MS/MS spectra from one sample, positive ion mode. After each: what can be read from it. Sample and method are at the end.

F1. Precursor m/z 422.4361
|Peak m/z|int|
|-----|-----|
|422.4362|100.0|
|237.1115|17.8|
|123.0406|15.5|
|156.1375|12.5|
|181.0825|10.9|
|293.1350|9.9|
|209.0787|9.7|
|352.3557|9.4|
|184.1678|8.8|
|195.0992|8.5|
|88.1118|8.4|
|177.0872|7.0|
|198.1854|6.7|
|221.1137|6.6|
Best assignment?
By mass alone: 88.1118 C5H14N+. Elutes at 12.0 min.

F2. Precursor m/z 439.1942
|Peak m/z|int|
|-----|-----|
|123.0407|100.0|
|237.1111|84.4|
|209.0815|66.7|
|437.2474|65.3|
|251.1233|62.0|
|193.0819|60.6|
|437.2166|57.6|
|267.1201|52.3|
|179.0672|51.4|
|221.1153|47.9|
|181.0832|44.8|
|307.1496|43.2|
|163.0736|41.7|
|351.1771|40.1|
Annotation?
No confident match or formula. Elutes at 11.8 min.

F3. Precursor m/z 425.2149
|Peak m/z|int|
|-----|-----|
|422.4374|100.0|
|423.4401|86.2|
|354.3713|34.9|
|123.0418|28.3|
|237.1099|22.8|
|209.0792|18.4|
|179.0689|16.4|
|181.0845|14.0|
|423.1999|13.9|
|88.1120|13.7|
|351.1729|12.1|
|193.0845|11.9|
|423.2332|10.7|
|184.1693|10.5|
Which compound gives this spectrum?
Tentative composition C20H34NaO8+. This spectrum alone may not be enough to confirm it. Elutes at 11.9 min.

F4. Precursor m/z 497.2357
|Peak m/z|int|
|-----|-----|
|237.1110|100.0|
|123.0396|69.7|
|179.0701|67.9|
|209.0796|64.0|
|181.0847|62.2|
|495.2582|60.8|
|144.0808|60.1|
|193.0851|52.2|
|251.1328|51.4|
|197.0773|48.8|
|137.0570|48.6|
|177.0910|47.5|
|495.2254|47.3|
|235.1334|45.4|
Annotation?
Composition C23H38NaO10+; not identified further. This scan alone may not settle the call. Elutes at 12.3 min.

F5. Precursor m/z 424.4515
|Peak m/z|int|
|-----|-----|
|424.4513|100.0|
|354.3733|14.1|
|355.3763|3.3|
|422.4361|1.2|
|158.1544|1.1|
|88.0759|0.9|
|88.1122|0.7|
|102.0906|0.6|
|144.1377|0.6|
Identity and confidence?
Ion C28H58NO+, likely [M+H]+ of C28H57NO; structure open. Elutes at 11.8 min.
Candidates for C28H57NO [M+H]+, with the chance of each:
- N-pentyltricosanamide, CCCCCCCCCCCCCCCCCCCCCCC(=O)NCCCCC, p=0.30
- CCCCCCCCCCCCCCCCCCCCCCC(=O)NCCC(C)C (in silico), p=0.06
- something else, p=0.64
Annotated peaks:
- m/z 88.0759 C4H10NO+
- m/z 88.1122 C5H14N+
- m/z 102.0906 C5H12NO+
- m/z 144.1377 C8H18NO+
- m/z 158.1544 C9H20NO+
- m/z 354.3733 C23H48NO+ loss of C5H10
- m/z 424.4513 precursor

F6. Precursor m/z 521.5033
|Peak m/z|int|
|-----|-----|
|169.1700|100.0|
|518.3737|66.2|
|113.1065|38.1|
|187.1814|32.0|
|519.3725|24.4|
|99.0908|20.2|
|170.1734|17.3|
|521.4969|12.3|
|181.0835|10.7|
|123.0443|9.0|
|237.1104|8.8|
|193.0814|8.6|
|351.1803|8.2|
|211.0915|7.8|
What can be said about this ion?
By mass alone: 169.1700 C10H21N2+, 123.0443 C7H7O2+. Elutes at 11.7 min.

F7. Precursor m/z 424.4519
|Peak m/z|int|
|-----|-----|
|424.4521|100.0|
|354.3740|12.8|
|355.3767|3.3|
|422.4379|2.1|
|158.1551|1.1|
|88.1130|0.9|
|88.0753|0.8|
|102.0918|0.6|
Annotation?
Ion C28H58NO+, likely [M+H]+ of C28H57NO; structure open. Elutes at 11.7 min.
Candidates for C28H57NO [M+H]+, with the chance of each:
- N-pentyltricosanamide, CCCCCCCCCCCCCCCCCCCCCCC(=O)NCCCCC, p=0.30
- CCCCCCCCCCCCCCCCCCCCCCC(=O)NCCC(C)C (in silico), p=0.06
- something else, p=0.64
Annotated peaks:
- m/z 88.0753 C4H10NO+
- m/z 88.1130 C5H14N+
- m/z 102.0918 C5H12NO+
- m/z 158.1551 C9H20NO+
- m/z 354.3740 C23H48NO+ loss of C5H10
- m/z 424.4521 precursor

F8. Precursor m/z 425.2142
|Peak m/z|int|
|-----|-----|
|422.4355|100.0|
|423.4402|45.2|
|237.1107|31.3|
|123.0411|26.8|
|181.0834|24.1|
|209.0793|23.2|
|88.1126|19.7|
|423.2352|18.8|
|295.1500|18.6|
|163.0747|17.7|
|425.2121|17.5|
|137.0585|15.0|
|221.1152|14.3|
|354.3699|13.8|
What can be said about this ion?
Tentative composition C20H34NaO8+. This spectrum alone may not be enough to confirm it. Elutes at 11.9 min.

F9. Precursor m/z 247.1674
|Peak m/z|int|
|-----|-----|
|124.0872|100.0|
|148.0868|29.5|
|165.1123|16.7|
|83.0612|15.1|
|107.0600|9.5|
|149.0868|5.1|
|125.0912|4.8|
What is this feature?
Tentative composition C12H19N6+. Elutes at 12.2 min.
Annotated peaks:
- m/z 83.0612 C4H7N2+ loss of C8H12N4
- m/z 107.0600 C6H7N2+ loss of C6H12N4
- m/z 124.0872 C6H10N3+ loss of C6H9N3
- m/z 148.0868 C8H10N3+ loss of C4H9N3

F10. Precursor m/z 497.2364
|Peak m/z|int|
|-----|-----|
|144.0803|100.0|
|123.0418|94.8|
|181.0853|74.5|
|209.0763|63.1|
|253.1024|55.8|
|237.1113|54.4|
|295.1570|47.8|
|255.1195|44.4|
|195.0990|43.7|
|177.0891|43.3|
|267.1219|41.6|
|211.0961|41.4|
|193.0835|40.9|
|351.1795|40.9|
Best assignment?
Ion C23H38NaO10+, likely [M+Na]+ of C23H38O10; structure open. This scan alone may not settle the call. Elutes at 12.2 min.
Annotated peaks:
- m/z 123.0418 C5H8NaO2+
- m/z 177.0891 C9H14NaO2+
- m/z 181.0853 C10H13O3+
- m/z 193.0835 C9H14NaO3+
- m/z 195.0990 C9H16NaO3+
- m/z 211.0961 C11H15O4+
- m/z 253.1024 C20H13+
- m/z 351.1795 C17H28NaO6+ loss of C6H10O4

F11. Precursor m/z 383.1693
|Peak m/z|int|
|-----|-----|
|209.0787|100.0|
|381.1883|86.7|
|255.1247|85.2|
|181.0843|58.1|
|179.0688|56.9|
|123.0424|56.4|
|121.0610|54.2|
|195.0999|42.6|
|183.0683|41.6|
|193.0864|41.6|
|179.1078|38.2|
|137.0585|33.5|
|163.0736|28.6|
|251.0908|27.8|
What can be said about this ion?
Ion C17H28NaO8+, likely [M+Na]+ of C17H28O8; structure open. This scan alone may not settle the call. Elutes at 11.8 min.
Annotated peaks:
- m/z 123.0424 C5H8NaO2+
- m/z 137.0585 C6H10NaO2+
- m/z 163.0736 C8H12NaO2+
- m/z 179.0688 C8H12NaO3+
- m/z 179.1078 C11H15O2+
- m/z 181.0843 C8H14NaO3+
- m/z 193.0864 C11H13O3+ loss of C6H15NaO5
- m/z 195.0999 C9H16NaO3+ loss of C8H12O5
- m/z 209.0787 C9H14NaO4+ loss of C8H14O4

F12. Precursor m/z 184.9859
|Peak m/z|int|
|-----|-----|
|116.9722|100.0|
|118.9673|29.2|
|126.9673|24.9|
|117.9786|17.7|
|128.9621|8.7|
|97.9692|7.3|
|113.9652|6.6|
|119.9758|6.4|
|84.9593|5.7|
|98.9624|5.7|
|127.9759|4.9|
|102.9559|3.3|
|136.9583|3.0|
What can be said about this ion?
Likely inorganic or metal-containing ion. Elutes at 12.4 min.

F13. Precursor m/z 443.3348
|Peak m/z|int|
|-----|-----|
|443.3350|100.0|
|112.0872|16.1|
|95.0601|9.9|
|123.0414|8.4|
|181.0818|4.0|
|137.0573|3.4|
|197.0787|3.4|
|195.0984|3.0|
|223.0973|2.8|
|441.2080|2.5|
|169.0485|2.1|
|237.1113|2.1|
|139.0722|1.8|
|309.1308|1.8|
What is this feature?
By mass alone: 112.0872 C5H10N3+, 95.0601 C5H7N2+. Elutes at 12.3 min.

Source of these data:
Acquired on: maXis
Material: synthetic N-acyl amide mixture from C23:1 fatty acid
Run type: standard
Method: LC-MS/MS positive mode, maXis Q-ToF
Title: Synthetic mixtures of acyl amides
